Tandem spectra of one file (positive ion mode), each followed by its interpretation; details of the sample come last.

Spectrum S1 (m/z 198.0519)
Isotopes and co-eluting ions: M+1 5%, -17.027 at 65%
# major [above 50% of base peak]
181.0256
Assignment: Tentative composition C5H13NO5P+. Confidence 0.57. RT 2.7 min. Energy setting: 35.
Peak assignments: 181.0256 = C5H10O5P+ (loss of NH3)

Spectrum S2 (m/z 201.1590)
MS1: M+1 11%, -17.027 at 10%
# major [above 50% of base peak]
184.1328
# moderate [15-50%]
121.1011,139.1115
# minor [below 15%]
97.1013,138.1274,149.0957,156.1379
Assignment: [M+H]+ of C10H20N2O2; best candidate, uncertain: decanediamide, NC(=O)CCCCCCCCC(N)=O. Class: Fatty Acyls. Confidence 0.63. RT 2.8 min. Energy setting: 35.
Peak assignments: 97.1013 = C7H13+ | 121.1011 = C9H13+ (loss of CH8N2O2) | 138.1274 = C9H16N+ (loss of CH5NO2) | 139.1115 = C9H15O+ (loss of CH6N2O) | 156.1379 = C9H18NO+ (loss of CH3NO) | 184.1328 = C10H18NO2+ (loss of NH3)
Structure candidates for C10H20N2O2 [M+H]+, most likely first: decanediamide, NC(=O)CCCCCCCCC(N)=O 0.63 | 2-methylnonanediamide, CC(CCCCCCC(N)=O)C(N)=O 0.03 | other 0.34

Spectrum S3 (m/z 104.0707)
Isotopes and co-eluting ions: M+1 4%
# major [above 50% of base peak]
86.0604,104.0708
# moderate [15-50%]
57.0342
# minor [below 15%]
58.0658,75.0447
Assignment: Tentatively 3-aminoisobutanoic acid, CC(CN)C(=O)O or a related isomer (C4H9NO2, [M+H]+). Confidence 0.70. RT 2.9 min. Energy setting: 35.
Peak assignments: 57.0342 = C3H5O+ (loss of CH5NO) | 58.0658 = C3H8N+ (loss of CH2O2) | 75.0447 = C3H7O2+ (loss of CH3N) | 86.0604 = C4H8NO+ (loss of H2O) | 104.0708 = C4H10NO2+ (precursor)
Structure candidates for C4H9NO2 [M+H]+, most likely first: 3-aminoisobutanoic acid, CC(CN)C(=O)O 0.40 | other 0.60

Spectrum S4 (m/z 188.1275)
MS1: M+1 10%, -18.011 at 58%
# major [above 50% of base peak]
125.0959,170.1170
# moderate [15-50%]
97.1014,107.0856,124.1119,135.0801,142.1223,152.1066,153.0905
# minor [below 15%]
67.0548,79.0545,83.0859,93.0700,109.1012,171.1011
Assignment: [M+H]+ of C9H17NO3; best candidate, uncertain: 9-amino-9-oxononanoic acid, NC(=O)CCCCCCCC(=O)O. Class: Fatty Acyls. Confidence 0.53. RT 2.9 min. Energy setting: 35.
Peak assignments: 67.0548 = C5H7+ | 79.0545 = C6H7+ | 83.0859 = C6H11+ | 93.0700 = C7H9+ (loss of C2H9NO3) | 97.1014 = C7H13+ (loss of C2H5NO3) | 107.0856 = C8H11+ (loss of CH7NO3) | 109.1012 = C8H13+ (loss of CH5NO3) | 124.1119 = C8H14N+ (loss of CH2O2 + H2O) | 125.0959 = C8H13O+ (loss of CH5NO2) | 135.0801 = C9H11O+ (loss of 2 H2O + NH3) | 142.1223 = C8H16NO+ (loss of CH2O2) | 152.1066 = C9H14NO+ (loss of 2 H2O) | 153.0905 = C9H13O2+ (loss of H2O + NH3) | 170.1170 = C9H16NO2+ (loss of H2O) | 171.1011 = C9H15O3+ (loss of NH3)
Structure candidates for C9H17NO3 [M+H]+, most likely first: 9-amino-9-oxononanoic acid, NC(=O)CCCCCCCC(=O)O 0.53 | 8-amino-7-oxononanoic acid, CC(N)C(=O)CCCCCC(=O)O 0.07 | 8-amino-2-methyl-8-oxooctanoic acid, CC(CCCCCC(N)=O)C(=O)O 0.05 | other 0.35

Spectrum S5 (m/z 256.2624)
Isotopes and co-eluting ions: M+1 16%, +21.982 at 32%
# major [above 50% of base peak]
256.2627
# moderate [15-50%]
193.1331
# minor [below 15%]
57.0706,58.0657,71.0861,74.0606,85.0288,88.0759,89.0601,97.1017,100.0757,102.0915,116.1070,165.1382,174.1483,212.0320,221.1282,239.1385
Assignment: Likely Palmitamide, CCCCCCCCCCCCCCCC(N)=O or a close isomer (C16H33NO, [M+H]+). RT 3.0 min. Energy setting: 35.

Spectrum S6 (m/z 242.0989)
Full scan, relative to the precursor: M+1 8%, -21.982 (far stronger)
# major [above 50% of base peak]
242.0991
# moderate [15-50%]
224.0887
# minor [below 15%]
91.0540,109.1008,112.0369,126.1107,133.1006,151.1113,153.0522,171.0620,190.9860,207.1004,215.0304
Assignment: [M+Na]+ of C9H17NO5, probably pantothenic acid, CC(C)(CO)C(O)C(=O)NCCC(=O)O. Confidence 0.82. RT 3.1 min. Energy setting: 35.
Peak assignments: 91.0540 = C7H7+ | 109.1008 = C8H13+ | 112.0369 = C3H7NNaO2+ | 153.0522 = C6H10NaO3+ (loss of C3H7NO2) | 171.0620 = C6H12NaO4+ (loss of C3H5NO) | 224.0887 = C9H15NNaO4+ (loss of H2O) | 242.0991 = C9H17NNaO5+ (precursor)
Structure candidates for C9H17NO5 [M+Na]+, most likely first: pantothenic acid, CC(C)(CO)C(O)C(=O)NCCC(=O)O 0.82 | other 0.18

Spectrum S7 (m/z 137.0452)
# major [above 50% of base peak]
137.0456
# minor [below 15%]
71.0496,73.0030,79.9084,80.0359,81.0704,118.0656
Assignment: Composition C5H5N4O+; not identified further. This scan alone may not settle the call. The spectrum may be mixed. RT 3.2 min. Energy setting: 35.

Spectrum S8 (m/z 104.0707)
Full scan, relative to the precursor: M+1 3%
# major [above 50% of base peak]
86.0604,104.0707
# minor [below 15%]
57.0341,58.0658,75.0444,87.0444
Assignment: Tentatively 3-aminoisobutanoic acid, CC(CN)C(=O)O or a related isomer (C4H9NO2, [M+H]+). Confidence 0.70. RT 3.3 min. Energy setting: 35.
Peak assignments: 57.0341 = C3H5O+ (loss of CH5NO) | 58.0658 = C3H8N+ (loss of CH2O2) | 75.0444 = C3H7O2+ (loss of CH3N) | 86.0604 = C4H8NO+ (loss of H2O) | 87.0444 = C4H7O2+ (loss of NH3) | 104.0707 = C4H10NO2+ (precursor)
Structure candidates for C4H9NO2 [M+H]+, most likely first: 3-aminoisobutanoic acid, CC(CN)C(=O)O 0.40 | other 0.60

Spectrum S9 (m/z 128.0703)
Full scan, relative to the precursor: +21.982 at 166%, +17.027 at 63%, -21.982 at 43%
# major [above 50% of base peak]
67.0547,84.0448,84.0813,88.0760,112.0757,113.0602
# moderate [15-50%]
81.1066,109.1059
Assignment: Tentative composition C6H10NO2+. Confidence 0.76. RT 3.3 min. Energy setting: 35.
Peak assignments: 67.0547 = C5H7+ (loss of CH3NO2) | 84.0448 = C4H6NO+ (loss of C2H4O) | 84.0813 = C5H10N+ (loss of CO2)
Structure candidates for C6H9NO2 [M+H]+, most likely first: 2-oxa-4-azabicyclo[3.2.1]octan-3-one, O=C1NC2CCC(C2)O1 0.09 | 1-methyl-2-oxa-4-azabicyclo[3.1.1]heptan-3-one, CC12CC(C1)NC(=O)O2 0.05 | other 0.86

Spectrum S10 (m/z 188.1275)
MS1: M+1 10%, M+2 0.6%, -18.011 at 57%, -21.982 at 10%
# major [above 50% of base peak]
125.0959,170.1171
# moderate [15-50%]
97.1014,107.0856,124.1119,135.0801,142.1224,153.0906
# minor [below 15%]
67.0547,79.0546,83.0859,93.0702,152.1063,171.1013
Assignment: [M+H]+ of C9H17NO3; best candidate, uncertain: 9-amino-9-oxononanoic acid, NC(=O)CCCCCCCC(=O)O. Class: Fatty Acyls. Confidence 0.53. RT 3.4 min. Energy setting: 35.
Peak assignments: 67.0547 = C5H7+ | 79.0546 = C6H7+ | 83.0859 = C6H11+ | 93.0702 = C7H9+ (loss of C2H9NO3) | 97.1014 = C7H13+ (loss of C2H5NO3) | 107.0856 = C8H11+ (loss of CH7NO3) | 124.1119 = C8H14N+ (loss of CH2O2 + H2O) | 125.0959 = C8H13O+ (loss of CH5NO2) | 135.0801 = C9H11O+ (loss of 2 H2O + NH3) | 142.1224 = C8H16NO+ (loss of CH2O2) | 152.1063 = C9H14NO+ (loss of 2 H2O) | 153.0906 = C9H13O2+ (loss of H2O + NH3) | 170.1171 = C9H16NO2+ (loss of H2O) | 171.1013 = C9H15O3+ (loss of NH3)
Structure candidates for C9H17NO3 [M+H]+, most likely first: 9-amino-9-oxononanoic acid, NC(=O)CCCCCCCC(=O)O 0.53 | 8-amino-7-oxononanoic acid, CC(N)C(=O)CCCCCC(=O)O 0.07 | 8-amino-2-methyl-8-oxooctanoic acid, CC(CCCCCC(N)=O)C(=O)O 0.05 | other 0.35

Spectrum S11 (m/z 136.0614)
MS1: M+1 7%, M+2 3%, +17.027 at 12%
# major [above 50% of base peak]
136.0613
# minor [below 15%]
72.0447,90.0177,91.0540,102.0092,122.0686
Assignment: Tentative composition C5H6N5+. RT 3.4 min. Energy setting: 35.

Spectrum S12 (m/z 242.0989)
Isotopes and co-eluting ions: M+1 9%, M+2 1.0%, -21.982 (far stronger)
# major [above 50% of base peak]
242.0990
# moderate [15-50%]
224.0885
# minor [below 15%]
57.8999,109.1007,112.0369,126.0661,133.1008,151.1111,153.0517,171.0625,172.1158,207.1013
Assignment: [M+Na]+ of C9H17NO5; best candidate, uncertain: pantothenic acid, CC(C)(CO)C(O)C(=O)NCCC(=O)O. Class: Organooxygen compounds. Confidence 0.67. RT 3.4 min. Energy setting: 35.
Peak assignments: 109.1007 = C8H13+ | 112.0369 = C3H7NNaO2+ | 153.0517 = C6H10NaO3+ (loss of C3H7NO2) | 171.0625 = C6H12NaO4+ (loss of C3H5NO) | 224.0885 = C9H15NNaO4+ (loss of H2O) | 242.0990 = C9H17NNaO5+ (precursor)
Structure candidates for C9H17NO5 [M+Na]+, most likely first: pantothenic acid, CC(C)(CO)C(O)C(=O)NCCC(=O)O 0.67 | CC(C)(CO)C(O)C(=O)OCCC(N)=O 0.05 | 3-[(2,4-dihydroxy-4-methylpentanoyl)amino]propanoic acid, CC(C)(O)CC(O)C(=O)NCCC(=O)O 0.04 | other 0.24

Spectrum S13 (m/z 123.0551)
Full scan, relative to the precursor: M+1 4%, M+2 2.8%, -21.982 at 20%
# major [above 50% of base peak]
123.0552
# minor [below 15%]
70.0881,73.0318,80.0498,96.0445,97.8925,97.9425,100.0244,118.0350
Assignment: Tentatively Nicotinamide, NC(=O)c1cccnc1 or a related isomer (C6H6N2O, [M+H]+). RT 3.6 min. Energy setting: 35.

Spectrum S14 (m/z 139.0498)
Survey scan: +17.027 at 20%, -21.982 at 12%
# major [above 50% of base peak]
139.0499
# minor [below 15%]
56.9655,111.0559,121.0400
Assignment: Likely formula C6H6N2O2 ([M+H]+, ion C6H7N2O2+). Confidence 0.75. RT 3.6 min. Energy setting: 35.
Peak assignments: 111.0559 = C5H7N2O+ (loss of CO) | 121.0400 = C6H5N2O+ (loss of H2O) | 139.0499 = C6H7N2O2+ (precursor)
Structure candidates for C6H6N2O2 [M+H]+, most likely first: N-(2-oxo-1H-pyridin-4-yl)formamide, O=CNc1cc[nH]c(=O)c1 0.06 | 2-aminonicotinic acid, Nc1ncccc1C(=O)O 0.04 | N-(2-iminopyran-3-yl)formamide, N=c1occcc1NC=O 0.04 | 1,4-dihydropyrrolo[3,2-b]pyrrole-3,6-diol, Oc1c[nH]c2c(O)c[nH]c12 0.03 | other 0.83

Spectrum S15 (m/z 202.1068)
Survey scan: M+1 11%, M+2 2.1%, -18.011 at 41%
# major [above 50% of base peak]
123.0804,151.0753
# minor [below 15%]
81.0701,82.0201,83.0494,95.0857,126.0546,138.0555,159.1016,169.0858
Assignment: Tentative composition C9H16NO4+. Confidence 0.70. RT 3.6 min. Energy setting: 35.
Peak assignments: 81.0701 = C6H9+ | 83.0494 = C5H7O+ | 95.0857 = C7H11+ | 123.0804 = C8H11O+ (loss of CH5NO3) | 126.0546 = C6H8NO2+ (loss of C3H8O2) | 138.0555 = C7H8NO2+ (loss of C2H8O2) | 159.1016 = C8H15O3+ (loss of HNCO)

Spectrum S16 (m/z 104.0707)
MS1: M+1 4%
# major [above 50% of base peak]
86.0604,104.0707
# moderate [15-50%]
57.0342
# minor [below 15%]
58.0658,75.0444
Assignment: Tentatively 3-aminoisobutanoic acid, CC(CN)C(=O)O or a related isomer (C4H9NO2, [M+H]+). Confidence 0.70. RT 3.6 min. Energy setting: 35.
Peak assignments: 57.0342 = C3H5O+ (loss of CH5NO) | 58.0658 = C3H8N+ (loss of CH2O2) | 75.0444 = C3H7O2+ (loss of CH3N) | 86.0604 = C4H8NO+ (loss of H2O) | 104.0707 = C4H10NO2+ (precursor)
Structure candidates for C4H9NO2 [M+H]+, most likely first: 3-aminoisobutanoic acid, CC(CN)C(=O)O 0.40 | other 0.60

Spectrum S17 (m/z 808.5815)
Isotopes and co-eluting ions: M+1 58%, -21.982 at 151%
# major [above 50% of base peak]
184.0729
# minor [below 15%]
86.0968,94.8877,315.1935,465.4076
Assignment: Likely formula C46H82NO8P ([M+H]+, ion C46H83NO8P+). Class: Glycerophospholipids. Confidence 0.84. RT 3.6 min. Energy setting: 35.
Peak assignments: 86.0968 = C5H12N+ | 184.0729 = C5H15NO4P+ | 315.1935 = C13H32O6P+

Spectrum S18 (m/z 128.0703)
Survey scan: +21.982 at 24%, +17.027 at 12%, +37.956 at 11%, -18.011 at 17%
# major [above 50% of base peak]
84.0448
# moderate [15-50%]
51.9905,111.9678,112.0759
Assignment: Likely formula C6H9NO2 ([M+H]+, ion C6H10NO2+). Confidence 0.76. RT 3.7 min. Energy setting: 35.
Peak assignments: 84.0448 = C4H6NO+ (loss of C2H4O)

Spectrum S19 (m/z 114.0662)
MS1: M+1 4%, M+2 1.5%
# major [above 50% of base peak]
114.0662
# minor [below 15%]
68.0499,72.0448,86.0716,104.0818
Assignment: [M+H]+ of C4H7N3O, probably Creatinine, CN1CC(=O)NC1=N. Confidence 0.71. RT 3.7 min. Energy setting: 35.
Peak assignments: 72.0448 = C3H6NO+ (loss of CH2N2) | 86.0716 = C3H8N3+ (loss of CO) | 114.0662 = C4H8N3O+ (precursor)
Structure candidates, most likely first: Creatinine, CN1CC(=O)NC1=N as [M+H]+ 0.71 | Creatine, CN(CC(=O)O)C(=N)N as [M+H-H2O]+ 0.05 | other 0.24

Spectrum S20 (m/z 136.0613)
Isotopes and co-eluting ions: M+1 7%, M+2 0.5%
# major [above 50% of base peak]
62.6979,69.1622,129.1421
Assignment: Tentative composition C5H6N5+. This scan alone may not settle the call. Much of the strong signal is not assigned to this ion. RT 3.9 min. Energy setting: 35.

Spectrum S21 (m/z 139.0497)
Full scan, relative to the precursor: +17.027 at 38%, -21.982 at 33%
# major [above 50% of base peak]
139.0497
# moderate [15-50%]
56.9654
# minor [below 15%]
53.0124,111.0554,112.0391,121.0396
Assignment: Likely formula C6H6N2O2 ([M+H]+, ion C6H7N2O2+). Confidence 0.83. RT 4.0 min. Energy setting: 35.
Peak assignments: 53.0124 = C2HN2+ (loss of C4H6O2) | 111.0554 = C5H7N2O+ (loss of CO) | 112.0391 = C5H6NO2+ (loss of HCN) | 121.0396 = C6H5N2O+ (loss of H2O) | 139.0497 = C6H7N2O2+ (precursor)
Structure candidates for C6H6N2O2 [M+H]+, most likely first: 2-aminonicotinic acid, Nc1ncccc1C(=O)O 0.25 | 5H-1,3-diazepine-6-carboxylic acid, O=C(O)C1=CN=CN=CC1 0.05 | other 0.70

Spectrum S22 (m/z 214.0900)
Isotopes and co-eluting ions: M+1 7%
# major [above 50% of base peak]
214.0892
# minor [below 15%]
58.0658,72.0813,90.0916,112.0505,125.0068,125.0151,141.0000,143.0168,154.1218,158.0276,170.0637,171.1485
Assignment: Tentative composition C7H18NO4S+. The selected precursor is its M+2 isotope peak. RT 4.0 min. Energy setting: 35.

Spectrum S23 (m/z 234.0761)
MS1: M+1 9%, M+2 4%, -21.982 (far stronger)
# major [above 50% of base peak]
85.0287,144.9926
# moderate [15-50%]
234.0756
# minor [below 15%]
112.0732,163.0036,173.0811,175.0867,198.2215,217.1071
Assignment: [M+Na]+ of C7H17NO4S; best candidate, uncertain: C[N+](C)(CCO)CCCS(=O)(=O)[O-]. Class: Organic sulfonic acids and derivatives. Confidence 0.57. RT 4.0 min. Energy setting: 35.
Peak assignments: 85.0287 = C4H5O2+ | 112.0732 = C4H11NNaO+ | 144.9926 = C3H6NaO3S+ (loss of C4H11NO) | 163.0036 = C3H8NaO4S+ (loss of C4H9N) | 234.0756 = C7H17NNaO4S+ (precursor)
Structure candidates for C7H17NO4S [M+Na]+, most likely first: C[N+](C)(CCO)CCCS(=O)(=O)[O-] 0.57 | other 0.43

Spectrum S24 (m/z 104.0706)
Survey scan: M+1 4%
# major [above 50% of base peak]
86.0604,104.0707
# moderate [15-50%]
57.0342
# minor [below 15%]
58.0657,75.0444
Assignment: Tentatively 3-aminoisobutanoic acid, CC(CN)C(=O)O or a related isomer (C4H9NO2, [M+H]+). Confidence 0.69. RT 4.1 min. Energy setting: 35.
Peak assignments: 57.0342 = C3H5O+ (loss of CH5NO) | 58.0657 = C3H8N+ (loss of CH2O2) | 75.0444 = C3H7O2+ (loss of CH3N) | 86.0604 = C4H8NO+ (loss of H2O) | 104.0707 = C4H10NO2+ (precursor)
Structure candidates for C4H9NO2 [M+H]+, most likely first: 3-aminoisobutanoic acid, CC(CN)C(=O)O 0.40 | other 0.60

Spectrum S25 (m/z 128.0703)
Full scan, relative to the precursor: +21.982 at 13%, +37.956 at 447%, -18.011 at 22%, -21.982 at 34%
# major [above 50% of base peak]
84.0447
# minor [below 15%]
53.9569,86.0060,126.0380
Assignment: Likely formula C6H9NO2 ([M+H]+, ion C6H10NO2+). Confidence 0.75. RT 4.1 min. Energy setting: 35.
Peak assignments: 84.0447 = C4H6NO+ (loss of C2H4O)

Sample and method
Organism: Mus musculus
MS platform: Thermo Q Exactive Orbitrap
Treatment: 13C-glucose infusion of dam for 3 hours
Material: fetal brain
Health: normal pregnancy (euglycemic)
Time: embryonic day 12
Genotype: wild type dam
Sample: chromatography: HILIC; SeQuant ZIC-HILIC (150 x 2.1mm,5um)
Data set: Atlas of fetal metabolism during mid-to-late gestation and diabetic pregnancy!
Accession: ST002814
